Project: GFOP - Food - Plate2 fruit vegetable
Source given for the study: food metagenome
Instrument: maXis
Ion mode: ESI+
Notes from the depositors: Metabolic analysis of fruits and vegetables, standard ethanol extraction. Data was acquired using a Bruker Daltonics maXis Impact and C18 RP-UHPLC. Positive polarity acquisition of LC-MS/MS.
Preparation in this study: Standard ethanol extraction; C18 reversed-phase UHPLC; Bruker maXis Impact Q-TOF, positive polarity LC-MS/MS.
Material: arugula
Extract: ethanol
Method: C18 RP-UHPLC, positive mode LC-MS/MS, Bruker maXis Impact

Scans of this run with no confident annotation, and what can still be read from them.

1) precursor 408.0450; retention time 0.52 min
245.992,1.00
166.036,0.66
164.020,0.63
132.047,0.62 = C5H10NOS+
148.025,0.56 = C5H10NS2+
146.011,0.47
133.013,0.42 = C4H5O5+
114.035,0.28
127.038,0.22 = C6H7O3+
85.028,0.13 = C4H5O2+
87.027,0.12
150.015,0.10
104.983,0.10 = C3H5S2+
169.000,0.09
145.052,0.09
247.989,0.08 = C4H10NO7S2+
105.039,0.08
134.045,0.07 = C4H8NO4+
119.003,0.07
133.045,0.06
112.022,0.05 = C5H6NS+
246.993,0.05
163.991,0.05
167.041,0.05
115.042,0.05
103.959,0.05
-> Likely 3-Methylthio-n-propyl glucosinolate, CSCCCC(=NOS(=O)(=O)O)SC1OC(CO)C(O)C(O)C1O or a close isomer (C11H21NO9S3, [M+H]+). Class: Organooxygen compounds.
Ranked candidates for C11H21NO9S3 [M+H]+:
3-Methylthio-n-propyl glucosinolate, CSCCCC(=NOS(=O)(=O)O)SC1OC(CO)C(O)C(O)C1O (0.47)
CSCCCC(=NOS(=O)(=O)O)SC1OC(O)C(O)C(O)C1CO (0.11)
O=S(=O)(O)ON=C(CCCCS)SC1OC(CO)C(O)C(O)C1O (0.08)
something else (0.34)

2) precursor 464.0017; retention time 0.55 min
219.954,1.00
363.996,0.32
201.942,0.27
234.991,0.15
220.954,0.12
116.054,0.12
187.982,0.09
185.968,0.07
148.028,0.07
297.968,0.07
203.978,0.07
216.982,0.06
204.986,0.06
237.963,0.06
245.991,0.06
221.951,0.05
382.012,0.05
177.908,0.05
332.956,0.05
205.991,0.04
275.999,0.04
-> Likely inorganic or metal-containing ion.

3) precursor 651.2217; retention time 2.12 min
337.104,1.00 = C18H18NaO5+
338.106,0.23
164.020,0.14
339.114,0.05
-> Best ion formula, uncertain: C36H36NaO10+.

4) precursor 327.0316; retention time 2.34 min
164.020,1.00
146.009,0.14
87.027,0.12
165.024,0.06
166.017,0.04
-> The ion at 164.020 would be the monomer if this is a proton-bound dimer. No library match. Candidate ion formulas, none certain: C9H15N2O7S2+ 0.16.

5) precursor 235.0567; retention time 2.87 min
114.037,1.00 = C5H8NS+
146.009,0.32 = C5H8NS2+
71.992,0.28
103.963,0.12 = C2H2NS2+
130.066,0.06
115.039,0.06
147.010,0.04
-> C8H15N2O2S2+; most likely C8H14N2O2S2 as [M+H]+. No structure assigned.
Ranked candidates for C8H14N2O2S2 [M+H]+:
NC(CSC(=S)N1CCCC1)C(=O)O (in silico) (0.13)
NC(CSCCCCN=C=S)C(=O)O (in silico) (0.07)
something else (0.80)

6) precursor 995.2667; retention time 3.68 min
207.065,1.00 = C11H11O4+
208.068,0.22
369.117,0.14 = C17H21O9+
711.123,0.14 = C26H31O23+
839.197,0.12
287.056,0.09 = C15H11O6+
351.108,0.08 = C17H19O8+
729.130,0.08 = C33H29O19+
303.048,0.07
873.179,0.06
712.121,0.06
855.167,0.05
677.155,0.05 = C27H33O20+
175.040,0.05
-> [M+H]+ of C44H50O26; a weak lead is COc1cc(C=CC(=O)OCC2OC(OC3C(Oc4c(-c5ccc(O)c(O)c5)oc5cc(OC6OC(CO)C(O)C(O)C6O)cc(O)c5c4=O)OC(CO)C(O)C3O)C(O)C(O)C2O)cc(OC)c1O or something close to it. Class: Flavonoids.
Ranked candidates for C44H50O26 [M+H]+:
COc1cc(C=CC(=O)OC2C(OC3C(Oc4c(-c5ccc(O)c(O)c5)oc5cc(OC6OC(CO)C(O)C(O)C6O)cc(O)c5c4=O)OC(CO)C(O)C3O)OC(CO)C(O)C2O)cc(OC)c1O (0.13)
COc1cc(C=CC(=O)OCC2OC(OC3C(Oc4c(-c5ccc(O)c(O)c5)oc5cc(OC6OC(CO)C(O)C(O)C6O)cc(O)c5c4=O)OC(CO)C(O)C3O)C(O)C(O)C2O)cc(OC)c1O (0.07)
COc1cc(C=CC(=O)OC2C(OCC3OC(Oc4cc(O)c5c(=O)c(OC6OC(CO)C(O)C(O)C6O)c(-c6ccc(O)c(O)c6)oc5c4)C(O)C(O)C3O)OC(CO)C(O)C2O)cc(OC)c1O (0.06)
COc1cc(C=CC(=O)OCC2OC(OC3C(Oc4c(-c5ccc(O)c(O)c5)oc5cc(O)cc(O)c5c4=O)OC(CO)C(O)C3O)C(OC3OC(CO)C(O)C(O)C3O)C(O)C2O)cc(OC)c1O (in silico) (0.03)
something else (0.71)

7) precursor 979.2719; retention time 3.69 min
207.065,1.00 = C11H11O4+
369.119,0.16 = C17H21O9+
208.068,0.12
287.055,0.12 = C15H11O6+
351.108,0.08 = C17H19O8+
175.039,0.07 = C10H7O3+
449.108,0.05 = C21H21O11+
-> [M+H]+ of C44H50O25; a weak lead is COc1cc(C=CC(=O)OC2C(OC3C(Oc4c(-c5ccc(O)cc5)oc5cc(OC6OC(CO)C(O)C(O)C6O)cc(O)c5c4=O)OC(CO)C(O)C3O)OC(CO)C(O)C2O)cc(OC)c1O or something close to it. Class: Flavonoids.
Ranked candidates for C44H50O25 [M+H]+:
COc1cc(C=CC(=O)OC2C(OC3C(Oc4c(-c5ccc(O)cc5)oc5cc(OC6OC(CO)C(O)C(O)C6O)cc(O)c5c4=O)OC(CO)C(O)C3O)OC(CO)C(O)C2O)cc(OC)c1O (0.11)
COc1cc(C=CC(=O)OC2C(Oc3c(-c4ccc(O)cc4)oc4cc(OC5OC(CO)C(O)C(O)C5OC5OC(CO)C(O)C(O)C5O)cc(O)c4c3=O)OC(CO)C(O)C2O)cc(OC)c1O (0.10)
COc1cc(C=CC(=O)OCC2OC(OC3C(Oc4c(-c5ccc(O)cc5)oc5cc(OC6OC(CO)C(O)C(O)C6O)cc(O)c5c4=O)OC(CO)C(O)C3O)C(O)C(O)C2O)cc(OC)c1O (0.04)
something else (0.75)

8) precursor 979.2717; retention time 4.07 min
207.065,1.00 = C11H11O4+
369.118,0.12 = C17H21O9+
208.068,0.11
287.055,0.09 = C15H11O6+
351.108,0.07 = C17H19O8+
175.039,0.06 = C10H7O3+
-> [M+H]+ of C44H50O25; a weak lead is COc1cc(C=CC(=O)OC2C(OC3C(Oc4c(-c5ccc(O)cc5)oc5cc(OC6OC(CO)C(O)C(O)C6O)cc(O)c5c4=O)OC(CO)C(O)C3O)OC(CO)C(O)C2O)cc(OC)c1O or something close to it. Class: Flavonoids.
Ranked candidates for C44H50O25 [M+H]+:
COc1cc(C=CC(=O)OC2C(OC3C(Oc4c(-c5ccc(O)cc5)oc5cc(OC6OC(CO)C(O)C(O)C6O)cc(O)c5c4=O)OC(CO)C(O)C3O)OC(CO)C(O)C2O)cc(OC)c1O (0.11)
COc1cc(C=CC(=O)OC2C(Oc3c(-c4ccc(O)cc4)oc4cc(OC5OC(CO)C(O)C(O)C5OC5OC(CO)C(O)C(O)C5O)cc(O)c4c3=O)OC(CO)C(O)C2O)cc(OC)c1O (0.10)
COc1cc(C=CC(=O)OCC2OC(OC3C(Oc4c(-c5ccc(O)cc5)oc5cc(OC6OC(CO)C(O)C(O)C6O)cc(O)c5c4=O)OC(CO)C(O)C3O)C(O)C(O)C2O)cc(OC)c1O (0.04)
something else (0.75)
